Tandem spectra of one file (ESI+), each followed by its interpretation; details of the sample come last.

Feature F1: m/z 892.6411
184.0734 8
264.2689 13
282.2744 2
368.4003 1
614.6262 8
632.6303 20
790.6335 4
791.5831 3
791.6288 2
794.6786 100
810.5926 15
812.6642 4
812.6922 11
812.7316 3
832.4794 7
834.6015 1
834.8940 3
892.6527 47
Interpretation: Ion formula C48H94NO11S+; adduct and structure open. Retention time: 7.3 min.

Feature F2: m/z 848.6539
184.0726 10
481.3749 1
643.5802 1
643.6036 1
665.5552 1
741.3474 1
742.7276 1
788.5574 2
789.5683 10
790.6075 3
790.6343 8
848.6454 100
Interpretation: Tentative composition C50H91NO7P+. Retention time: 7.8 min.

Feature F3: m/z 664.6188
60.0456 1
252.2673 1
264.2700 3 C18H34N+
265.2490 1
282.2780 5 C18H36NO+
300.2867 2
300.3025 1
318.2960 3
335.2618 3
337.2747 2
364.2818 1
367.3136 1
369.3373 3 C23H45O3+
384.1505 1
440.1924 1
495.2739 1
496.2563 1
496.2695 3
551.3250 1
552.3369 4
552.3640 1
600.5859 1
607.3935 2
608.3864 4
608.4070 2
610.6009 1
628.5833 2
628.6175 5
629.5433 8
646.6099 44 C42H80NO3+ loss of H2O
646.6583 1
647.5085 1
647.5383 1
647.5584 4
662.4924 2
664.6193 100 C42H82NO4+ (precursor)
Interpretation: Likely the lipid Cer 42:2;O3 (C42H81NO4, [M+H]+). Confidence 0.76. Retention time: 7.9 min.

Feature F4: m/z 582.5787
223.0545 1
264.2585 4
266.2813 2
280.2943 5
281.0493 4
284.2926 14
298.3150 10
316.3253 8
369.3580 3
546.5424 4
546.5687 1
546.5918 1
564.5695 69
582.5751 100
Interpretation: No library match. Tentative formulas, best first: C37H76NO3+ (score 0.92, explains 51%). Top candidate: [M+H]+ of C37H75NO3. Under C37H76NO3+: peaks explained: 564.5695 C37H74NO2+, 284.2926 C18H38NO+. Precursor loses H2O to 564.5695. Retention time: 8.0 min.

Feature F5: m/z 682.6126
125.1323 1
149.0217 1
149.1294 1
151.1483 1
165.1637 1
179.1787 3 C13H23+
189.1659 3
191.1753 2
203.1745 1
205.1929 1
217.1883 1
219.2111 5 C16H27+
229.1958 1
243.2079 2
247.2437 4 C18H31+
259.2437 3 C19H31+
278.2824 1
279.2337 5 C18H31O2+
279.2851 1
287.2727 1
296.2965 2 C19H38NO+
367.3312 2
369.3510 41 C27H45+
387.3635 5 C27H47O+
608.3960 3
609.3995 11
618.6129 2
646.6166 5
647.5716 16 C45H75O2+ loss of H2O + NH3
664.6086 4
664.6425 12
664.6777 2
665.4581 31
665.4952 1
665.5898 8 C45H77O3+ loss of NH3
682.6127 100 C45H80NO3+ (precursor)
Interpretation: Likely the lipid CE 18:2;O (C45H76O3, [M+NH4]+). Confidence 0.76. Retention time: 8.4 min.

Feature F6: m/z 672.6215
264.2684 8 C18H34N+
282.2945 6
369.3529 15 C27H45+
547.0084 2
653.6549 4
654.6579 4
672.6218 100 C42H83NNaO3+ (precursor)
Interpretation: Tentatively the lipid Cer 42:1;O2 (C42H83NO3, [M+Na]+). Another ion of the same compound would help confirm this. Confidence 0.69. Retention time: 8.7 min.

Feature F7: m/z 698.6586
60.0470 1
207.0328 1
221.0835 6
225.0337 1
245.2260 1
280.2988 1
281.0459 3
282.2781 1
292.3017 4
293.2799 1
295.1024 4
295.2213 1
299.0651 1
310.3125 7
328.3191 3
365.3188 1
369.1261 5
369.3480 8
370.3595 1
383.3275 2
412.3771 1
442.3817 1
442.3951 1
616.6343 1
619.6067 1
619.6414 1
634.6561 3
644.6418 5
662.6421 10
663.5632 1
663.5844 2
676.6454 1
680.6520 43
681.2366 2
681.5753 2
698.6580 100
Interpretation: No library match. Tentative formulas, best first: C43H88NO5+ (score 0.43, explains 66%). Precursor loses H2O to 680.6520, 2 H2O to 662.6421. Retention time: 8.7 min.

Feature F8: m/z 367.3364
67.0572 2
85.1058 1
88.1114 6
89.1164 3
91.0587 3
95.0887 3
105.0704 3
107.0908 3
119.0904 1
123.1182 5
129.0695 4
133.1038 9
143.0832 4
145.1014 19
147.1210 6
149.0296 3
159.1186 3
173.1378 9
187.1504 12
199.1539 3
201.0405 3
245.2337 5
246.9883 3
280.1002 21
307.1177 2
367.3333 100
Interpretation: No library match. No formula scored well. Fragments with one fitting formula: 145.1014 C11H13+, 105.0704 C8H9+, 88.1114 C5H14N+. Retention time: 8.9 min.

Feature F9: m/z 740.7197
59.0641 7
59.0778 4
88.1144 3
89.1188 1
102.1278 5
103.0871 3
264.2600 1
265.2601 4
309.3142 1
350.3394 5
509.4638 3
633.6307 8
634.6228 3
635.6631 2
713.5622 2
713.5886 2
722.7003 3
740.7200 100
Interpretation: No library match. No formula scored well. Fragments with one fitting formula: 103.0871 C4H11N2O+, 102.1278 C6H16N+. Retention time: 8.9 min.

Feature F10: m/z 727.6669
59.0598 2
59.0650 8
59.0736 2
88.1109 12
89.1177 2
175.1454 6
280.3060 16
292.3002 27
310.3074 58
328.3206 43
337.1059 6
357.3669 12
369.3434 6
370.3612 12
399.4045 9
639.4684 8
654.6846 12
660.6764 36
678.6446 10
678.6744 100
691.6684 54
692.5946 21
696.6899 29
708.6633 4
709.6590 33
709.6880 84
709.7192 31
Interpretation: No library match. No formula scored well. Precursor loses H2O to 709.6590. Fragments with one fitting formula: 88.1109 C5H14N+. Retention time: 9.1 min.

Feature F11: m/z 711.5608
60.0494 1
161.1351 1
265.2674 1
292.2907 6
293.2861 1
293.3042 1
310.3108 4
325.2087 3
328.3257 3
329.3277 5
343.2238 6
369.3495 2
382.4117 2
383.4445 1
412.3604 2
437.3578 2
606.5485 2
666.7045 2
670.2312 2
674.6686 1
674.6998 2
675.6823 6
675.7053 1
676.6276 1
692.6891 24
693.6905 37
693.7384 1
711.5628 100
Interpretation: Ion formula C47H76NaO3+; adduct and structure open. Another ion of the same compound would help confirm this. Retention time: 9.3 min.

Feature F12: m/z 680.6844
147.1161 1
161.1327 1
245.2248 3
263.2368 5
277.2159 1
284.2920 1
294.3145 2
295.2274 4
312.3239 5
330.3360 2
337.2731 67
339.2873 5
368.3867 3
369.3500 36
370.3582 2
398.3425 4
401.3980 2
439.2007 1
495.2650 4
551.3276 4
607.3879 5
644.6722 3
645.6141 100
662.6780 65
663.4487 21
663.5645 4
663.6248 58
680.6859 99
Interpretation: Ion formula C44H90NO3+; adduct and structure open. Retention time: 9.4 min.

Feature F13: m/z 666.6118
111.1135 2
119.0834 1
123.1166 2
133.1011 3
135.1177 3
145.1068 6
147.1198 3
149.1266 8
151.1484 2
161.1320 3
175.1462 1
203.1822 5
215.1812 5
243.2057 3
245.2270 2
259.2402 6 C19H31+
279.2242 2
301.2876 2
367.3345 100 C27H43+
368.3306 8 C26H42N+
368.3488 1
369.3484 46 C27H45+
370.3529 11
371.3642 11 C27H47+
372.3644 3
634.5109 3
649.5389 1
649.5758 30
649.6068 1
Interpretation: Tentatively the lipid CE 18:2 (C45H76O2, [M+NH4]+). Confidence 0.51. Retention time: 9.5 min.

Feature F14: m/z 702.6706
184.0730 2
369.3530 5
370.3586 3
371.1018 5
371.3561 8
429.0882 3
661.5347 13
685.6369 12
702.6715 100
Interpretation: Ion formula C44H89NNaO3+; adduct and structure open. Another ion of the same compound would help confirm this. Retention time: 9.5 min.

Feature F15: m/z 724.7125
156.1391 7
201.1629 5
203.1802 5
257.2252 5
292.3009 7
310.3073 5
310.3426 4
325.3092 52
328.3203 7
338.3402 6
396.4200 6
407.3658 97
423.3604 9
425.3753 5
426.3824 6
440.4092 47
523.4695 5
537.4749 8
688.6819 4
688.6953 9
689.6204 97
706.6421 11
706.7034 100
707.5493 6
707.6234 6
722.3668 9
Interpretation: Lipid Cer 46:0;O3 (C46H93NO4, [M+H]+); chains and positions are not fixed. Retention time: 9.5 min.

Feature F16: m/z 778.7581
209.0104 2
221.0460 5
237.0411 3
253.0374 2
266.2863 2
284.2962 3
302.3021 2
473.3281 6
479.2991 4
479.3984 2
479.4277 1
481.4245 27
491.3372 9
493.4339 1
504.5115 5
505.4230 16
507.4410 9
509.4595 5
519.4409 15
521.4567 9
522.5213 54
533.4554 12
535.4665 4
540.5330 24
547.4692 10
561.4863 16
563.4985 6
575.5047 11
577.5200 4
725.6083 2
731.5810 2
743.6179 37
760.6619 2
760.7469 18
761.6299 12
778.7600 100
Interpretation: Tentative composition C50H100NO4+. Retention time: 9.8 min.

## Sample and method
Run type: pooled QC
Project: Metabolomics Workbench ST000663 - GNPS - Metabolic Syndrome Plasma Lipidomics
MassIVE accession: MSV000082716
